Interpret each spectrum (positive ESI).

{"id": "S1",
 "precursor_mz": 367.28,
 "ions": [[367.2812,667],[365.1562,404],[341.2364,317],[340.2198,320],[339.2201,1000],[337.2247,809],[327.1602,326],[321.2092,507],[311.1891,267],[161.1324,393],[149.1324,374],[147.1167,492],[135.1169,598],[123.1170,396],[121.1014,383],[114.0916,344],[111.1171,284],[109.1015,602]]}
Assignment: Low-mass fragments fit 135.1169 C10H15+, 123.1170 C9H15+, 109.1015 C8H13+. RT = 33.8 min

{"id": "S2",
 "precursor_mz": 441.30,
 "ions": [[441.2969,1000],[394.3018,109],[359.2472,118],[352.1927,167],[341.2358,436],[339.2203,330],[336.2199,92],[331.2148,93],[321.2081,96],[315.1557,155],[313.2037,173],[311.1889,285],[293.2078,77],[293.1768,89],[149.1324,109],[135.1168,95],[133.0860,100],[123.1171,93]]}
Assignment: Low-mass fragments fit 135.1168 C10H15+, 123.1171 C9H15+. RT = 33.8 min

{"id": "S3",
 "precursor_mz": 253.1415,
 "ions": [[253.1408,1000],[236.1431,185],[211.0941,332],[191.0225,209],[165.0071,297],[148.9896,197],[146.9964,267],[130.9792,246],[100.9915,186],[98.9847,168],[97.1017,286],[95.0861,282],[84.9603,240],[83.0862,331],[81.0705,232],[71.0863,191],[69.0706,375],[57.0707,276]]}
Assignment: Low-mass fragments fit 97.1017 C7H13+, 83.0862 C6H11+, 69.0706 C5H9+. RT = 33.8 min

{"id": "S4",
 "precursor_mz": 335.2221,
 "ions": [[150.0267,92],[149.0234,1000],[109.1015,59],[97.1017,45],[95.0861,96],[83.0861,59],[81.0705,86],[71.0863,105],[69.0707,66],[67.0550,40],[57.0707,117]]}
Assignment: Low-mass fragments fit 95.0861 C7H11+, 81.0705 C6H9+, 71.0863 C5H11+. RT = 33.8 min

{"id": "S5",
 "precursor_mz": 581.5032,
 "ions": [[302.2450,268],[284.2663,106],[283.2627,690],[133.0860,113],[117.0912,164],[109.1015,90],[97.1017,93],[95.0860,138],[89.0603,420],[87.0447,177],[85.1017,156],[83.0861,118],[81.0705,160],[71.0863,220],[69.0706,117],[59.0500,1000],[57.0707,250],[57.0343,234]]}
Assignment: Low-mass fragments fit 89.0603 C4H9O2+, 59.0500 C3H7O+, 57.0707 C4H9+. Often a marker: 89.0603 (polyethylene glycol unit); isomers are possible. RT = 33.8 min

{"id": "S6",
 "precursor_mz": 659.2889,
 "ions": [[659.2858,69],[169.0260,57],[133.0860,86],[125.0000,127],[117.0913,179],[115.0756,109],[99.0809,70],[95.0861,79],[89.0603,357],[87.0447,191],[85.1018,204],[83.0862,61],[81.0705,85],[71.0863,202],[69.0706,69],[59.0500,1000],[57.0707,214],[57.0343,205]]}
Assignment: Low-mass fragments fit 89.0603 C4H9O2+, 59.0500 C3H7O+, 57.0707 C4H9+. Often a marker: 89.0603 (polyethylene glycol unit); isomers are possible. RT = 33.8 min

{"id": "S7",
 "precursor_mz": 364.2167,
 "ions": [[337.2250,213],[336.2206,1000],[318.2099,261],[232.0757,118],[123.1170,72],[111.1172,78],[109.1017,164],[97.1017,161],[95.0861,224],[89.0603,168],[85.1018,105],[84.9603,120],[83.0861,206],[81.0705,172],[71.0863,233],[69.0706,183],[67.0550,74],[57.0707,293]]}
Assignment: Low-mass fragments fit 95.0861 C7H11+, 71.0863 C5H11+, 57.0707 C4H9+. RT = 33.8 min

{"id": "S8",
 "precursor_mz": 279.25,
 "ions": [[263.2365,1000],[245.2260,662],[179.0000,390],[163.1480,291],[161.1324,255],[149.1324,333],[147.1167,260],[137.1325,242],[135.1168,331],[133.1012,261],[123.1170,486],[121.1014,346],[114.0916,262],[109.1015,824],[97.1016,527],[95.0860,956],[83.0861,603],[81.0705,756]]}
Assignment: No confident match or formula. RT = 33.8 min

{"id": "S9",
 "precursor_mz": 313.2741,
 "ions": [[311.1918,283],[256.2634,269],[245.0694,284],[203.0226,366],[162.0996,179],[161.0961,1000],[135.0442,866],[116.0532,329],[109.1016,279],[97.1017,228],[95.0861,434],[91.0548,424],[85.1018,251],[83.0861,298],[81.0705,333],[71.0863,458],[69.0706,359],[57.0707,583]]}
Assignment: Low-mass fragments fit 95.0861 C7H11+, 71.0863 C5H11+, 57.0707 C4H9+. RT = 33.8 min

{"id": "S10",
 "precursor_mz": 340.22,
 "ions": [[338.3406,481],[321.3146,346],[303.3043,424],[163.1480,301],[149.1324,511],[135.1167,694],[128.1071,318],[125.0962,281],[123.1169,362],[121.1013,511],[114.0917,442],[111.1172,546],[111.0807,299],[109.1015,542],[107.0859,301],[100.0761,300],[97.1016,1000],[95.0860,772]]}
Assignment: Low-mass fragments fit 111.1172 C8H15+, 97.1016 C7H13+, 95.0860 C7H11+. RT = 33.8 min

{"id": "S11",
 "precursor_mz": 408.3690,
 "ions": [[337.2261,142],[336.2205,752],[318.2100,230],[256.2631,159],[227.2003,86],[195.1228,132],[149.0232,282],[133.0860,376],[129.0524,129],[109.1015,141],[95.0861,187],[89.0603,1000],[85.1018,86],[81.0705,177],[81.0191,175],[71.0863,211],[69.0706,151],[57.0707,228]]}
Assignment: Low-mass fragments fit 89.0603 C4H9O2+, 71.0863 C5H11+, 57.0707 C4H9+. Often a marker: 89.0603 (polyethylene glycol unit); isomers are possible. RT = 33.9 min

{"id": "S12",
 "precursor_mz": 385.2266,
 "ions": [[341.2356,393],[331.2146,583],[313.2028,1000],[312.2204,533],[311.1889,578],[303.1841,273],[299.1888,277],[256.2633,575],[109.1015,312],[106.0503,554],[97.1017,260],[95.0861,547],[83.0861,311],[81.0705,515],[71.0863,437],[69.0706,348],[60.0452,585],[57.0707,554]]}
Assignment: Low-mass fragments fit 106.0503 C3H8NO3+, 60.0452 C2H6NO+, 57.0707 C4H9+. RT = 33.9 min

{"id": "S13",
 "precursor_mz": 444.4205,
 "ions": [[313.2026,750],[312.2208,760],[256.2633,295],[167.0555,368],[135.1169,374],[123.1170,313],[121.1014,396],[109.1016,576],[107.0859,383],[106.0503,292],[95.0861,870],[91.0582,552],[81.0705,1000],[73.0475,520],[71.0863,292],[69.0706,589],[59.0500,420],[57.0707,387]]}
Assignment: Low-mass fragments fit 95.0861 C7H11+, 81.0705 C6H9+, 69.0706 C5H9+. RT = 33.9 min

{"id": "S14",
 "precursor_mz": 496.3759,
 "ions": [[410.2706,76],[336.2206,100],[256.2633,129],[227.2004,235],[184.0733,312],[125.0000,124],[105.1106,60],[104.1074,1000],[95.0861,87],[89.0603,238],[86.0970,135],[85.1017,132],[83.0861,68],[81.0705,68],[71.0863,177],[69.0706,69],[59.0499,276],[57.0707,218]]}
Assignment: Low-mass fragments fit 104.1074 C5H14NO+, 89.0603 C4H9O2+, 59.0499 C3H7O+. Often a marker: 104.1074 (choline), 89.0603 (polyethylene glycol unit); isomers are possible. RT = 33.9 min

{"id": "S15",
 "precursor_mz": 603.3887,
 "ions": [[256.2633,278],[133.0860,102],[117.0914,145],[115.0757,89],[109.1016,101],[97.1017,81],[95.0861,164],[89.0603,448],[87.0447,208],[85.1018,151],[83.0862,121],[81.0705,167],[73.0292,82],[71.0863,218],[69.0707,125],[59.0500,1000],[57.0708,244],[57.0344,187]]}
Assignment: Low-mass fragments fit 89.0603 C4H9O2+, 71.0863 C5H11+, 59.0500 C3H7O+. Often a marker: 89.0603 (polyethylene glycol unit); isomers are possible. RT = 33.9 min

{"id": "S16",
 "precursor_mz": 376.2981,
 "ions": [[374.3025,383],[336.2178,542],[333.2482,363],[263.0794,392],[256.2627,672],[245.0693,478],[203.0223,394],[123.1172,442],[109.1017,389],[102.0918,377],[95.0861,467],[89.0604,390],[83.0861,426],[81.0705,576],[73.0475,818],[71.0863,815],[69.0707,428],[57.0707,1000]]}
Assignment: Low-mass fragments fit 81.0705 C6H9+, 71.0863 C5H11+, 57.0707 C4H9+. RT = 33.9 min

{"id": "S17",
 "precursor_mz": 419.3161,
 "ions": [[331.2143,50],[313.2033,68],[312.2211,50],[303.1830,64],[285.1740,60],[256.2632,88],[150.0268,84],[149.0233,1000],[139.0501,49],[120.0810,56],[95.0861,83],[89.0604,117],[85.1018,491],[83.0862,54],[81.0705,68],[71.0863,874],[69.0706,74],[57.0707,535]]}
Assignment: Low-mass fragments fit 85.1018 C6H13+, 71.0863 C5H11+, 57.0707 C4H9+. RT = 33.9 min

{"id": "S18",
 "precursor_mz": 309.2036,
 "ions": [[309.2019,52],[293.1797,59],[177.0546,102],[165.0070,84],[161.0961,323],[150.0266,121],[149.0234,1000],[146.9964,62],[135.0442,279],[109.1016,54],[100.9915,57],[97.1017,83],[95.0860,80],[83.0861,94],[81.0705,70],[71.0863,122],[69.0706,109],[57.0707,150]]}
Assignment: Low-mass fragments fit 71.0863 C5H11+, 69.0706 C5H9+, 57.0707 C4H9+. RT = 34.0 min

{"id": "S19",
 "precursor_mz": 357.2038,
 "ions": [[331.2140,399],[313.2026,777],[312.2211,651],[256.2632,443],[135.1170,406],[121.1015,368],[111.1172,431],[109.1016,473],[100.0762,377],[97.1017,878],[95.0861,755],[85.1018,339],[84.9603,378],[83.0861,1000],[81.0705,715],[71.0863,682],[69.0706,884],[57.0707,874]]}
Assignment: Low-mass fragments fit 97.1017 C7H13+, 83.0861 C6H11+, 69.0706 C5H9+. RT = 34.0 min

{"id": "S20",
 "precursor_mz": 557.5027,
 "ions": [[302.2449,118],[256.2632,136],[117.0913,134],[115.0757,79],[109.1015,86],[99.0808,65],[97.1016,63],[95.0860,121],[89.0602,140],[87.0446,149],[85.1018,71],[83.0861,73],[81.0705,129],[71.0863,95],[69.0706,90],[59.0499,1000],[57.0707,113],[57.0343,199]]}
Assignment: Low-mass fragments fit 87.0446 C4H7O2+, 59.0499 C3H7O+, 57.0343 C3H5O+. RT = 34.0 min

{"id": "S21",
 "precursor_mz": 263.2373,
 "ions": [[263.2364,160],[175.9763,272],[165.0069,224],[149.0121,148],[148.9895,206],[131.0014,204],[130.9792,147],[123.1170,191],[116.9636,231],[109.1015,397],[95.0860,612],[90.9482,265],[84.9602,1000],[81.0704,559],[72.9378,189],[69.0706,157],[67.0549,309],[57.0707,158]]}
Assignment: Low-mass fragments fit 109.1015 C8H13+, 95.0860 C7H11+, 81.0704 C6H9+. RT = 34.0 min

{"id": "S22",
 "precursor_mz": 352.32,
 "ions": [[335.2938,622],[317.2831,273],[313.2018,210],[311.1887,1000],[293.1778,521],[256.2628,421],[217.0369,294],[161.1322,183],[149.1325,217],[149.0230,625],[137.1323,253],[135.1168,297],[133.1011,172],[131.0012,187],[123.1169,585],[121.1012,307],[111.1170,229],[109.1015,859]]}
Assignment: Low-mass fragments fit 123.1169 C9H15+, 121.1012 C9H13+, 109.1015 C8H13+. RT = 34.0 min

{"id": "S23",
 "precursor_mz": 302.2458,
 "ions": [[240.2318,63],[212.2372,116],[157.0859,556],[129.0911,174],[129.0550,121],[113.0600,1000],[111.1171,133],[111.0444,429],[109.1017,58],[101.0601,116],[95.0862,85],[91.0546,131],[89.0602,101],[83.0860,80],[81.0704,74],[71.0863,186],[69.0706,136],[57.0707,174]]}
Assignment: Low-mass fragments fit 113.0600 C6H9O2+, 71.0863 C5H11+, 57.0707 C4H9+. RT = 34.0 min

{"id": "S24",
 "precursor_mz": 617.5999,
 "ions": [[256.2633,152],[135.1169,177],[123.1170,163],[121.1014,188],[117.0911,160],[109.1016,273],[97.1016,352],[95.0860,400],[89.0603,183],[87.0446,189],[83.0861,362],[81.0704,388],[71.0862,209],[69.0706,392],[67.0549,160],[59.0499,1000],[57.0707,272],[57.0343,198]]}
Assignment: Low-mass fragments fit 95.0860 C7H11+, 69.0706 C5H9+, 59.0499 C3H7O+. RT = 34.0 min

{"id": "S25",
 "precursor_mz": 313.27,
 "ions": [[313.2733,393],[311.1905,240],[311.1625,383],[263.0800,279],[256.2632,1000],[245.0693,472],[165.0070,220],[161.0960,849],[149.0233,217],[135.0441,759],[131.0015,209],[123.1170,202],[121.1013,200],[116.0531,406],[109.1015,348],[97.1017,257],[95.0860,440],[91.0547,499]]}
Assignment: Low-mass fragments fit 109.1015 C8H13+, 95.0860 C7H11+, 91.0547 C7H7+. Often a marker: 91.0547 (benzyl or tropylium); isomers are possible. RT = 34.0 min

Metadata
Source: Theonella swinhoei
Acquired on: Q Exactive
Preparation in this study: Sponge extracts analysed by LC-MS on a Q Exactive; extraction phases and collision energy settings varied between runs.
Data set: Theonella swinhoei (white chemotype)
